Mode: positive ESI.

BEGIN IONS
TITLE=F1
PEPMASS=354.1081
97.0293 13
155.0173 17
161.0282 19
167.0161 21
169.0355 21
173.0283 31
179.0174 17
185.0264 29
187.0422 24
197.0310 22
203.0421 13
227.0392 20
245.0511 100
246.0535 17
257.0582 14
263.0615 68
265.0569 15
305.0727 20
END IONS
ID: Tentative formulas, best first: C16H18F2N3O2S+ (score 0.86, explains 83%). Top candidate: [M+H]+ of C16H17F2N3O2S. Assuming C16H18F2N3O2S+: peaks explained: 263.0615 C13H9F2N2O2+, 245.0511 C13H7F2N2O+, 203.0421 C11H5F2N2+, 167.0161 C8H7O2S+, 97.0293 C5H5O2+. It comes off at 15 s.

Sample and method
Organism or sample type: Homo sapiens
Instrument: maXis
Study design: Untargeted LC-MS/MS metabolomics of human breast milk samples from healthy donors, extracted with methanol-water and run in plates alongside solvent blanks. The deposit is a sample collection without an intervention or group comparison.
Clinical group: healthy
Extract: methanol-water (4:1)
Material: breast milk
Method: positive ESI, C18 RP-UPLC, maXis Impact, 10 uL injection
